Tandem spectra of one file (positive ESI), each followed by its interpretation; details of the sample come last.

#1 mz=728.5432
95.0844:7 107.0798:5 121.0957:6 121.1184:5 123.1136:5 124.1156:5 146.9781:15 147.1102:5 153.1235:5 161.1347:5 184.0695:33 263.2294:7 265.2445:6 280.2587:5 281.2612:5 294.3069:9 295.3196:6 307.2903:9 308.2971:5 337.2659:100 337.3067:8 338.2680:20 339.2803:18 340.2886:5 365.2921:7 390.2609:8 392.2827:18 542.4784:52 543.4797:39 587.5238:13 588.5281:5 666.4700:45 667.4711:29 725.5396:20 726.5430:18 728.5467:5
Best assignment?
Mass differences fit C2H8NO4P to 587.5238. Fragments with one fitting formula: 121.0957 C4H13N2O2+, 95.0844 C7H11+. No formula scored well. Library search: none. tR 10.9 min.

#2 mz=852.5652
125.0035:8 146.9829:37[C4H4O4P+] 147.1219:5 184.0757:100 185.0773:16 332.1335:5 385.2811:6[C20H43NaO3P+] 513.2528:5 524.3121:4[C28H47NO6P+] 631.5822:4[C38H79O6+] 647.5109:8 648.5137:5 666.5284:5 669.4946:52 670.4988:24 671.4980:8 793.4926:17[C42H75NaO10P+ (loss of C3H9N)] 793.6397:4 794.4949:13[C41H74NNaO10P+ (loss of C4H10)] 795.5000:5 850.6054:4 852.5648:35[C45H84NNaO10P+ precursor]
What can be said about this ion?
Best ion formula, uncertain: C45H84NNaO10P+. tR 11.5 min.

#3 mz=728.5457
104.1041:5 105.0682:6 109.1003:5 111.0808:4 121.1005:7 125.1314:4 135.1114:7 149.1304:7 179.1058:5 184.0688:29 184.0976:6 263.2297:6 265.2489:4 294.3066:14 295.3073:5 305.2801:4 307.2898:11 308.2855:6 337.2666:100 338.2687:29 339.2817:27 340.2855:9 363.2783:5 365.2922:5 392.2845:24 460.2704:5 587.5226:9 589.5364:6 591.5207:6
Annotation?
Fragments with one fitting formula: 135.1114 C5H15N2O2+, 121.1005 C9H13+, 109.1003 C8H13+. No formula scored well. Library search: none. tR 10.6 min.

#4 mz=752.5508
95.0833:6 105.0686:8[C8H9+] 107.0827:10 108.0850:5 119.0823:12 129.0494:7 131.0830:7 133.0993:8[C10H13+] 135.1156:13[C10H15+] 138.0549:5[C7H8NO2+] 142.0226:6 151.1083:7 161.1309:5[C12H17+] 163.1468:6[C12H19+] 171.1153:6[C13H15+] 184.0705:100 185.0720:8 189.1664:7 203.1769:28[C15H23+] 213.1626:5[C16H21+] 269.2224:6 270.2254:7 287.2367:8[C20H31O+] 294.3096:14 307.2952:19 312.3256:7[C20H42NO+] 330.2763:5[C22H36NO+] 361.2693:89[C23H37O3+] 362.2741:27 363.2857:6[C23H39O3+] 392.2901:28 393.2912:6 611.5289:10 613.5464:17 707.4914:7 752.5497:6[C43H79NO7P+ precursor]
Best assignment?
The ion is C43H79NO7P+. Class: Glycerophospholipids. This scan alone may not settle the call. tR 10.2 min.

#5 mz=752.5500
95.0852:5[C7H11+] 105.0671:6 109.0987:9 119.0825:12 121.1002:6[C9H13+] 129.0533:10[C6H9O3+] 131.0835:10 133.0987:8 135.1195:5 146.9799:7 153.1259:5[C10H17O+] 157.0987:9 161.1286:6 175.1128:5 184.0710:70 185.0758:10 201.1573:5 203.1778:11[C15H23+] 204.1845:5 205.1912:5 217.1515:5 269.2211:9 294.3138:11[C20H40N+] 307.2965:12[C21H39O+] 308.2956:9 330.2740:5 339.2801:6 361.2682:100 362.2722:21 392.2889:26[C20H43NO4P+] 393.2889:7 577.5264:5[C34H74O4P+ (loss of C9H5NO3)] 611.5325:12[C41H71O3+ (loss of C2H8NO4P)] 612.5259:7 613.5501:12[C41H73O3+ (loss of C2H6NO4P)] 614.5496:7[C40H72NO3+ (loss of C3H7O4P)]
Identity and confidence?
The ion is C43H79NO7P+. Class: Glycerophospholipids. This scan alone may not settle the call. tR 10.2 min.

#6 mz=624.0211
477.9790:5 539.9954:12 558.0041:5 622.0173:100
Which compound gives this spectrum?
Likely inorganic or metal-containing ion. This scan alone may not settle the call. tR 10.9 min.

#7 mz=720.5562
133.1013:6[C10H13+] 184.0735:100 185.0758:10 203.1790:10[C15H23+] 266.2844:8[C18H36N+] 279.2690:9 282.2786:6[C18H36NO+] 361.2741:57 364.2633:11[C25H34NO+] 583.5096:7 720.5518:6[C39H79NO8P+ precursor]
Identity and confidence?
Probably PC 31:0, C39H78NO8P, as [M+H]+. This scan alone may not settle the call. tR 12.3 min.

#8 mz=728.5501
109.0981:15 121.1009:10[C9H13+] 133.0993:5[C10H13+] 135.1148:6 137.1322:8[C10H17+] 151.1425:5 161.1336:6 164.1553:4 175.1400:6 181.0839:7[C10H13O3+] 184.0716:20 199.0393:4 204.0813:6 245.2192:9 246.2248:4 263.2314:7 288.0835:5 294.3047:13 295.3094:6 306.2715:5 307.2927:13 337.2700:100[C21H37O3+] 338.2737:20 339.2840:14 340.2864:10 363.2812:4 390.2709:7 392.2872:10[C24H40O4+•] 393.2973:7[C24H41O4+] 466.3301:6 502.3389:4 545.3304:5 587.5380:7[C39H71O3+ (loss of C2H8NO4P)] 588.5397:4 589.4912:8[C34H70O5P+ (loss of C7H9NO2)] 591.5228:7
Best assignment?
The ion is C41H79NO7P+. Class: Glycerophospholipids. This scan alone may not settle the call. tR 10.1 min.

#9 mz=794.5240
146.9795:9 184.0714:100 185.0750:6 611.4594:65 612.4621:25 613.4686:8 735.4498:38[C39H69NaO9P+ (loss of C3H9N)] 736.4536:18 737.4568:5 794.5239:19[C42H78NNaO9P+ precursor]
What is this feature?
Best ion formula, uncertain: C42H78NNaO9P+. This scan alone may not settle the call. tR 10.2 min.

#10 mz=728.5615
146.9812:13 184.0720:100 185.0737:6 294.3103:4 337.2723:30[C21H37O3+] 338.2786:6 339.2885:9[C21H39O3+] 392.2888:6[C20H43NO4P+] 544.5045:12[C36H66NO2+ (loss of C5H13O5P)] 545.5092:6 589.5599:4 668.4966:13[C38H71NO6P+ (loss of C3H8O)] 669.5038:6 728.5620:5[C41H79NO7P+ precursor]
Which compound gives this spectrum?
Ion C41H79NO7P+, likely [M+H]+ of C41H78NO7P; structure open. This scan alone may not settle the call. tR 11.1 min.

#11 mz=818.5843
146.9785:11[C3HNO6+•] 184.0711:100 185.0742:13 757.5044:6 758.5070:4 816.5743:7
What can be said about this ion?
Probably PC 36:2;O2, C44H84NO10P, as [M+H]+. This scan alone may not settle the call. tR 10.9 min.

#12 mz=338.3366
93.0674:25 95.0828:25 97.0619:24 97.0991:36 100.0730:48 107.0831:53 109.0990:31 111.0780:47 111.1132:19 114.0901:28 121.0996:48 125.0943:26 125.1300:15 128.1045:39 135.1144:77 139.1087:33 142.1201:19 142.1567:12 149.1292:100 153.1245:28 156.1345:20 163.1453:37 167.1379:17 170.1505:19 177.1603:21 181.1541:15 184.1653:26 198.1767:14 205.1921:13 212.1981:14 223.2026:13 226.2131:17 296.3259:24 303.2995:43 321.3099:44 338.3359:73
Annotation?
Mass differences fit NH3 to 321.3099, H2O + NH3 to 303.2995, C2H2O to 296.3259. No formula scored well. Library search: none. tR 10.5 min.

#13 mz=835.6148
146.9839:19[C4H4O4P+] 184.0759:100 185.0794:8 629.5643:6 651.5428:21 652.5455:8 653.5543:4 775.5382:15 776.5397:7 835.6160:7[C44H88N2O10P+ precursor]
Annotation?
Best ion formula, uncertain: C44H88N2O10P+. This ion alone may not settle the call. tR 11.5 min.

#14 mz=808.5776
146.9804:100[C2H5NaO4P+] 184.0713:43 465.2330:5[C23H39NaO6P+] 603.5283:26 604.5327:10 625.5112:69 626.5146:27 627.5163:6 749.5027:50[C41H75NaO8P+ (loss of C3H9N)] 750.5058:22 751.5098:6 808.5765:87[C44H84NNaO8P+ precursor]
Annotation?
The ion is C44H84NNaO8P+. tR 10.2 min.

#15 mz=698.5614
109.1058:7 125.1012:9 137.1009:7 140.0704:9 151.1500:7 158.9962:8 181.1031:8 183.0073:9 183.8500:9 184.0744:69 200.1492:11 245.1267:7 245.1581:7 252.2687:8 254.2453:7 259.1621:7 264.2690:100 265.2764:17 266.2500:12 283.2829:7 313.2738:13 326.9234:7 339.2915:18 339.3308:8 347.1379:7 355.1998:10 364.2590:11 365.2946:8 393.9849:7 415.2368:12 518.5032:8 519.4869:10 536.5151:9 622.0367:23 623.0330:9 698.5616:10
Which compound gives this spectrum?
Fragments with one fitting formula: 140.0704 C7H10NO2+. No formula scored well. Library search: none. tR 11.1 min.

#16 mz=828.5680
146.9844:47[C4H4O4P+] 184.0763:100 185.0797:5 337.2786:6 623.5141:10 624.5175:5 645.4984:61 646.5031:33 647.5038:7 769.4937:41[C40H75NaO10P+ (loss of C3H9N)] 770.4954:20 771.4992:6 828.5671:51[C43H84NNaO10P+ precursor]
Annotation?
Best ion formula, uncertain: C43H84NNaO10P+. This ion alone may not settle the call. tR 11.6 min.

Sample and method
Source: Homo sapiens
Instrument: maXis
Study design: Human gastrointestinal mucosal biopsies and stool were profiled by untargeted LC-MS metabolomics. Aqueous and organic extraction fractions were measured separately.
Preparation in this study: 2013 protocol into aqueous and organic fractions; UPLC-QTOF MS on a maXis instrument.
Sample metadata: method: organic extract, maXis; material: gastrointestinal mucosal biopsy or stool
Dataset: Human dataset
Keywords: Human, Gastrointestinal tract
MassIVE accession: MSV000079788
